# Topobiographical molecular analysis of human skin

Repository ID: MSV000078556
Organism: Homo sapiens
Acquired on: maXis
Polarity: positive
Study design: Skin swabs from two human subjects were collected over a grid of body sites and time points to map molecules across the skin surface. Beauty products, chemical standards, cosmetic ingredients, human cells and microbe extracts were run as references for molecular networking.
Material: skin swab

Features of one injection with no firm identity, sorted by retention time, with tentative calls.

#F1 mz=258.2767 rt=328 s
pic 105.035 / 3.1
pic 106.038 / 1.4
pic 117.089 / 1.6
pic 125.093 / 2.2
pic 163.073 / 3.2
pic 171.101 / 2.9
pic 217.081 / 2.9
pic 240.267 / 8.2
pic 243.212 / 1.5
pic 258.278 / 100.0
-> Ion formula probably C16H36NO+. This scan alone may not settle the call.

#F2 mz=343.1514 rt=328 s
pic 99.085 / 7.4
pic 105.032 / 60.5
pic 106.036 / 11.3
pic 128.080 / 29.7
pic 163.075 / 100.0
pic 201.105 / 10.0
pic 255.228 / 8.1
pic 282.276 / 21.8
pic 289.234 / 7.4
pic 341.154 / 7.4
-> Tentatively Di(propylene glycol) dibenzoate, CC(COCC(C)OC(=O)c1ccccc1)OC(=O)c1ccccc1 or a related isomer (C20H22O5, [M+H]+).
Candidates for C20H22O5 [M+H]+, with the chance of each: Di(propylene glycol) dibenzoate, CC(COCC(C)OC(=O)c1ccccc1)OC(=O)c1ccccc1 (0.43) | 2-(2-benzoyloxypropoxy)propyl benzoate, CC(COC(=O)c1ccccc1)OCC(C)OC(=O)c1ccccc1 (0.20) | 3-(3-benzoyloxypropoxy)propyl benzoate, O=C(OCCCOCCCOC(=O)c1ccccc1)c1ccccc1 (0.09) | other (0.28)
Annotated peaks: 105.032: C7H5O+ | 163.075: C10H11O2+

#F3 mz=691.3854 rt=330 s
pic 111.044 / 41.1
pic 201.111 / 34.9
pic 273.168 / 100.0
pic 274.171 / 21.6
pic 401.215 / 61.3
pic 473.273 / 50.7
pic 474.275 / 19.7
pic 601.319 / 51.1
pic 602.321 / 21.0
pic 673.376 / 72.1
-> Ion C34H59O14+, likely [M+H]+ of C34H58O14; structure open.
Annotated peaks: 111.044: C6H7O2+ | 201.111: C10H17O4+ | 273.168: C14H25O5+ | 401.215: C20H33O8+ | 473.273: C24H41O9+ | 601.319: C30H49O12+ (C4H10O2 lost) | 673.376: C34H57O13+ (H2O lost)

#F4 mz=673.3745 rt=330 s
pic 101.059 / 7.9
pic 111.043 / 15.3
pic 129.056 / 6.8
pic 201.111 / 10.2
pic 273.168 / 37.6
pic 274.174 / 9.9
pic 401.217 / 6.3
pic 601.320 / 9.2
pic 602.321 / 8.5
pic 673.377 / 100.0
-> Ion formula probably C34H57O13+.
Annotated peaks: 101.059: C5H9O2+ | 111.043: C6H7O2+ | 129.056: C6H9O3+ | 201.111: C10H17O4+ | 273.168: C14H25O5+ | 401.217: C20H33O8+ | 601.320: C30H49O12+ (C4H8O lost) | 673.377: C34H57O13+ precursor

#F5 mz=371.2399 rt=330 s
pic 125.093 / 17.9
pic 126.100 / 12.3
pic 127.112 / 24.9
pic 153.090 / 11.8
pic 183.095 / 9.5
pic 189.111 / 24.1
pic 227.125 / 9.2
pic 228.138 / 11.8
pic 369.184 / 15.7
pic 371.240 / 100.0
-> Ion formula probably C20H35O6+. This scan alone may not settle the call.

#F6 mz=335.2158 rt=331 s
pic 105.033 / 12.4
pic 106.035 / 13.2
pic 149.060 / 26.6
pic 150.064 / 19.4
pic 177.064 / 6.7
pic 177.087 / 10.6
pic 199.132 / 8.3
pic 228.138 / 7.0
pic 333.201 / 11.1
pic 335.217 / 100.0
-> Ion formula probably C18H32NaO4+. Another ion of the same compound would help confirm this.

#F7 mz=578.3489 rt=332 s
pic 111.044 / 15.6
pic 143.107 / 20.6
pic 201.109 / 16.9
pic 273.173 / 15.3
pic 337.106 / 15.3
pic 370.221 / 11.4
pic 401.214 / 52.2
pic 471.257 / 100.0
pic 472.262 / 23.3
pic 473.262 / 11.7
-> Ion formula probably C28H52NO11+. This scan alone may not settle the call.

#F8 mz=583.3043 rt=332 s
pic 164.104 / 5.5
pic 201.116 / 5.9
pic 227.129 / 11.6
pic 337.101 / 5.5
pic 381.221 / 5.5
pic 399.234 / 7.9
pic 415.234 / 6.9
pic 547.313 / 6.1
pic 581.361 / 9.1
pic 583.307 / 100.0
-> Ion formula probably C28H48NaO11+. Another ion of the same compound would help confirm this.
Annotated peaks: 227.129: C12H19O4+ | 415.234: C21H35O8+ | 547.313: C27H47O11+ (CHNa lost) | 583.307: C28H48NaO11+ precursor

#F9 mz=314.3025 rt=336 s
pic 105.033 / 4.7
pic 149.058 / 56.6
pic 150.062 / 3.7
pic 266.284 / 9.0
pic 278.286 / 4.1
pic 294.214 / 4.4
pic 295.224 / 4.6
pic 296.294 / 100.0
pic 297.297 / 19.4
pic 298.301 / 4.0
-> Ion C19H40NO2+, likely [M+H]+ of C19H39NO2; structure open.
Candidates for C19H39NO2 [M+H]+, with the chance of each: 2-(methylamino)octadec-4-ene-1,3-diol, CCCCCCCCCCCCCC=CC(O)C(CO)NC (0.25) | other (0.75)
Annotated peaks: 266.284: C18H36N+ (CH4O2 lost) | 278.286: C19H36N+ (2 H2O lost) | 296.294: C19H38NO+ (H2O lost)

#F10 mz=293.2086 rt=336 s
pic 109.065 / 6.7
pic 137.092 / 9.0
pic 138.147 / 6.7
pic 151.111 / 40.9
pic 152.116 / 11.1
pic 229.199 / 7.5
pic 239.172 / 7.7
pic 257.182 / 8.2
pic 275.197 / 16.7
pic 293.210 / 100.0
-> Ion formula probably C18H29O3+. This scan alone may not settle the call.

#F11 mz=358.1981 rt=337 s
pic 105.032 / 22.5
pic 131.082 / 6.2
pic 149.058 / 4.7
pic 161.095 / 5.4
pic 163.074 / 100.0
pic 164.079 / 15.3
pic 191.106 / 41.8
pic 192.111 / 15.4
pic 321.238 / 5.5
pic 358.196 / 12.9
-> Ion formula probably C21H28NO4+.
Annotated peaks: 105.032: C7H5O+ | 149.058: C9H9O2+ | 161.095: C11H13O+ | 163.074: C10H11O2+ | 191.106: C12H15O2+ | 358.196: C21H28NO4+ precursor

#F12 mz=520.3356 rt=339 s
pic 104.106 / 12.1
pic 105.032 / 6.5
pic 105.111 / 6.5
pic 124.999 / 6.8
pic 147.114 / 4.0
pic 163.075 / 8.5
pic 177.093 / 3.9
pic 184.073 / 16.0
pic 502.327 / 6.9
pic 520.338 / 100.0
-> Tentatively the lipid LPC 18:2 (C26H50NO7P, [M+H]+).
Annotated peaks: 104.106: C5H14NO+ | 105.032: C7H5O+ | 124.999: C2H6O4P+ | 163.075: C10H11O2+ | 502.327: C26H49NO6P+ (H2O lost) | 520.338: C26H51NO7P+ precursor

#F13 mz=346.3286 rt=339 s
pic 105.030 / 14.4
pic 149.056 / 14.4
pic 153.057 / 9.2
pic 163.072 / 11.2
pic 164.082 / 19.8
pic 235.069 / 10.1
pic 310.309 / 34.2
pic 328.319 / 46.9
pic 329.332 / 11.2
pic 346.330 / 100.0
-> Ion formula probably C20H44NO3+. This scan alone may not settle the call.

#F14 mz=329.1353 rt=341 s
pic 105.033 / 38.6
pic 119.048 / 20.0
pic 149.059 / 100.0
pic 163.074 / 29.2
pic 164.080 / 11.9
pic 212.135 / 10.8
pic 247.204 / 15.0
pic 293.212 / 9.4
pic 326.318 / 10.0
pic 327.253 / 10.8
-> Ion formula probably C19H21O5+.
Annotated peaks: 105.033: C7H5O+ | 119.048: C8H7O+ | 149.059: C9H9O2+ | 163.074: C10H11O2+

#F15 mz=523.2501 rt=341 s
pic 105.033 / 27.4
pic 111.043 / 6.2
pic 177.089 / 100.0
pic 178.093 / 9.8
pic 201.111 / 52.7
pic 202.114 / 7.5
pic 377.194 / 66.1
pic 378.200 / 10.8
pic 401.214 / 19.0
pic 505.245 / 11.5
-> Ion formula probably C27H39O10+.
Annotated peaks: 105.033: C7H5O+ | 111.043: C6H7O2+ | 177.089: C11H13O2+ | 201.111: C10H17O4+ | 377.194: C21H29O6+ | 401.214: C20H33O8+ | 505.245: C27H37O9+ (H2O lost)

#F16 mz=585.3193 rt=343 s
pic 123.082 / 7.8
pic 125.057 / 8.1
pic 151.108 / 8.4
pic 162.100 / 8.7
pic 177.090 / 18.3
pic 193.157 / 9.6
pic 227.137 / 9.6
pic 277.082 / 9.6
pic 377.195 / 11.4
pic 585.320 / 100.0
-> Ion formula probably C28H50NaO11+. Another ion of the same compound would help confirm this.
Annotated peaks: 151.108: C8H16NaO+ | 227.137: C14H20NaO+ | 377.195: C19H30NaO6+ | 585.320: C28H50NaO11+ precursor

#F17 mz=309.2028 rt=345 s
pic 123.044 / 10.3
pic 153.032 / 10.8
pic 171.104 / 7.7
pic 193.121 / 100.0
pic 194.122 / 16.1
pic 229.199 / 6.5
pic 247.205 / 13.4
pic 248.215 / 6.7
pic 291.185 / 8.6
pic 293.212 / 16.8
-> Ion formula probably C18H29O4+. This scan alone may not settle the call.
Annotated peaks: 123.044: C7H7O2+ | 193.121: C12H17O2+ | 247.205: C17H27O+ (CH2O3 lost)

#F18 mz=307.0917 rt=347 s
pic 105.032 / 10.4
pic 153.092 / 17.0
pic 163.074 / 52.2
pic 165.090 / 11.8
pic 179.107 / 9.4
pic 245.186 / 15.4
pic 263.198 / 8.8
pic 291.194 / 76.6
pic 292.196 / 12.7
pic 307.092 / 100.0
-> Ion formula probably C17H16NaO4+.

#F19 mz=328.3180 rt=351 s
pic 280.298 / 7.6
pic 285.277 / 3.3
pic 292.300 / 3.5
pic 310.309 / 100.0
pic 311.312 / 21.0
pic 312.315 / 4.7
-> Ion formula probably C20H42NO2+. This scan alone may not settle the call.
Annotated peaks: 280.298: C19H38N+ (CH4O2 lost) | 310.309: C20H40NO+ (H2O lost)

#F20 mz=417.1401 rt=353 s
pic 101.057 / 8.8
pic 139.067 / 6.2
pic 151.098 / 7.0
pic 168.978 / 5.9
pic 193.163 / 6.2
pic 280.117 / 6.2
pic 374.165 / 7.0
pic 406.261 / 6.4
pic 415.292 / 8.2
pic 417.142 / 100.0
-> Ion formula probably C20H27NaO6P+. Another ion of the same compound would help confirm this.

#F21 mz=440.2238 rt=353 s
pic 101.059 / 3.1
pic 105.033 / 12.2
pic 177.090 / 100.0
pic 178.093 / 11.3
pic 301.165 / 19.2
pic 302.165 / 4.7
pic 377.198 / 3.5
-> Ion C22H34NO8+, likely [M+NH4]+ of C22H30O8; structure open. Class: Benzene and substituted derivatives.
Annotated peaks: 105.033: C7H5O+ | 177.090: C11H13O2+

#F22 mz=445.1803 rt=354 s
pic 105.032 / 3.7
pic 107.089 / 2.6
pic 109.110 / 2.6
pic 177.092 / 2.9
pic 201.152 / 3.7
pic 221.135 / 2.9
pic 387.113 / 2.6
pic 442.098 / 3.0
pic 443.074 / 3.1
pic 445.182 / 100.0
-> Ion formula probably C22H30NaO8+. Another ion of the same compound would help confirm this.

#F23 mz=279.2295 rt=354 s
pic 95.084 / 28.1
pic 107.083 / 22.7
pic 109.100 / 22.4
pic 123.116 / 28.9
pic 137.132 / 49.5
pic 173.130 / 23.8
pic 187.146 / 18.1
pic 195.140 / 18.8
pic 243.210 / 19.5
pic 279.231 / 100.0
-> Ion formula probably C18H31O2+.

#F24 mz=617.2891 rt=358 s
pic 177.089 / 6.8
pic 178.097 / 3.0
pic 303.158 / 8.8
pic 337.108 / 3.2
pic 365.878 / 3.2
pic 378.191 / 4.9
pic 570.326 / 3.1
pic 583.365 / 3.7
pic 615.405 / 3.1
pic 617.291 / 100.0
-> Ion C31H46NaO11+, likely [M+Na]+ of C31H46O11; structure open. Another ion of the same compound would help confirm this.

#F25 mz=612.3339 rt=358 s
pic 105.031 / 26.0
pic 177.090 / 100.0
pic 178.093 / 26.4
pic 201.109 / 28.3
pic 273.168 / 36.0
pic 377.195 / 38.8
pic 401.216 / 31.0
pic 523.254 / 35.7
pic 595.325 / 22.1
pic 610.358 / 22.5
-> Ion formula probably C31H50NO11+. This scan alone may not settle the call.
Annotated peaks: 177.090: C11H13O2+ | 201.109: C10H17O4+ | 273.168: C14H25O5+ | 377.195: C21H29O6+ | 401.216: C20H33O8+ | 523.254: C27H39O10+ (C4H11NO lost)

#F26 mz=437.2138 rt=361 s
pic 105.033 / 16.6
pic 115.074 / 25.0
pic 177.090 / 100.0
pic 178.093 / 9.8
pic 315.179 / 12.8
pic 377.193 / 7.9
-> Ion formula probably C23H33O8+. Another ion of the same compound would help confirm this.
Annotated peaks: 105.033: C7H5O+ | 115.074: C6H11O2+ | 177.090: C11H13O2+ | 315.179: C16H27O6+ | 377.193: C21H29O6+ (C2H4O2 lost)

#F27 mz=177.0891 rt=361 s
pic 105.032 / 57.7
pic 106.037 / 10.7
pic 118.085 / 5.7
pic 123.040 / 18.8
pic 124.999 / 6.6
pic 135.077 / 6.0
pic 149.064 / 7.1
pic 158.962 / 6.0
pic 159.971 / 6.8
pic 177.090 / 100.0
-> Ion formula probably C11H13O2+. This scan alone may not settle the call.

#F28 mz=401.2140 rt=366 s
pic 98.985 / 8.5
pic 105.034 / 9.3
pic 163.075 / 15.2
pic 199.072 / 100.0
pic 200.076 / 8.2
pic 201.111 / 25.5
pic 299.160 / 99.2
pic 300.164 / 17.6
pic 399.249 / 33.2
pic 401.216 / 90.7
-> Tentatively (AA-BD)2 cylic, O=C1CCCCC(=O)OCCCCOC(=O)CCCCC(=O)OCCCCO1 (C20H32O8, [M+H]+).
Candidates for C20H32O8 [M+H]+, with the chance of each: (AA-BD)2 cylic, O=C1CCCCC(=O)OCCCCOC(=O)CCCCC(=O)OCCCCO1 (0.59) | other (0.41)
Annotated peaks: 105.034: C7H5O+ | 163.075: C10H11O2+ | 199.072: C13H11O2+ | 201.111: C10H17O4+ | 299.160: C19H23O3+ | 401.216: C20H33O8+ precursor

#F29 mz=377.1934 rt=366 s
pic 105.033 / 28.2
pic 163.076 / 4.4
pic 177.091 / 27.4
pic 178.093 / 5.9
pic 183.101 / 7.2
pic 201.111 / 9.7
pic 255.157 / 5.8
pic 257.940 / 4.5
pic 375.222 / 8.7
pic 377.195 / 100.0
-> Ion C16H34NaO6S+, likely [M+Na]+ of C16H34O6S; structure open. This scan alone may not settle the call.
Candidates for C16H34O6S [M+Na]+, with the chance of each: 2-(2-dodecoxyethoxy)ethyl hydrogen sulfate, CCCCCCCCCCCCOCCOCCOS(=O)(=O)O (0.33) | other (0.67)
Annotated peaks: 105.033: C7H5O+ | 177.091: C11H13O2+ | 183.101: C10H15O3+ | 377.195: C16H34NaO6S+ precursor

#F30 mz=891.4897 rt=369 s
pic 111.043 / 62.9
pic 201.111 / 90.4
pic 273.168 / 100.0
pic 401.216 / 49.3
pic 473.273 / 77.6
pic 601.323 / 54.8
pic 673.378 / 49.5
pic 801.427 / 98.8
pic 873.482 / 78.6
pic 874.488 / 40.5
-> Ion formula probably C44H75O18+.
Annotated peaks: 111.043: C6H7O2+ | 201.111: C10H17O4+ | 273.168: C14H25O5+ | 401.216: C20H33O8+ | 473.273: C24H41O9+ | 601.323: C30H49O12+ | 673.378: C34H57O13+ | 801.427: C40H65O16+ (C4H10O2 lost) | 873.482: C44H73O17+ (H2O lost)

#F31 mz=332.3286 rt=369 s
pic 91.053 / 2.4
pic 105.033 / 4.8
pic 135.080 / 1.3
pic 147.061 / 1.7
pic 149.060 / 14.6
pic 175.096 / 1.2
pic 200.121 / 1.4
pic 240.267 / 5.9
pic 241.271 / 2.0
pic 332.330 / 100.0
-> Ion formula probably C23H42N+. This scan alone may not settle the call.

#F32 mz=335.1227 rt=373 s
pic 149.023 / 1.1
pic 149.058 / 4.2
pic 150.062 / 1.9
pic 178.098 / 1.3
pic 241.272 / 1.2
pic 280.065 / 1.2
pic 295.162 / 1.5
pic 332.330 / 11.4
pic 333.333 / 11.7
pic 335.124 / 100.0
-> Ion formula probably C19H20NaO4+. Another ion of the same compound would help confirm this.

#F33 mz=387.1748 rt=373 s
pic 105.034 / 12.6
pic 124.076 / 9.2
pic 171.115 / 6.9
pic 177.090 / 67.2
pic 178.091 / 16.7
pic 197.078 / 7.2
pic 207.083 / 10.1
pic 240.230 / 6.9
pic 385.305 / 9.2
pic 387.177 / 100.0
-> Ion C20H28NaO6+, likely [M+Na]+ of C20H28O6; structure open. Another ion of the same compound would help confirm this.
Annotated peaks: 105.034: C7H5O+ | 177.090: C11H13O2+ | 207.083: C8H15O6+ | 387.177: C20H28NaO6+ precursor

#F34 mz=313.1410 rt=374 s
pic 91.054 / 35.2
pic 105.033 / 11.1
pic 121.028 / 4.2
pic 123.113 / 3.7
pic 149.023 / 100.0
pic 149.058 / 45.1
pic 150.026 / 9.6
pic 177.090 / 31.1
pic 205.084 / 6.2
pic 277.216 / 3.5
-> Ion formula probably C19H21O4+. This scan alone may not settle the call.
Candidates for C19H20O4 [M+H]+, with the chance of each: Benzyl butyl phthalate, CCCCOC(=O)c1ccccc1C(=O)OCc1ccccc1 (0.10) | other (0.90)
Annotated peaks: 91.054: C7H7+ | 105.033: C7H5O+ | 121.028: C7H5O2+ | 149.023: C8H5O3+ | 149.058: C9H9O2+ | 177.090: C11H13O2+ | 205.084: C12H13O3+
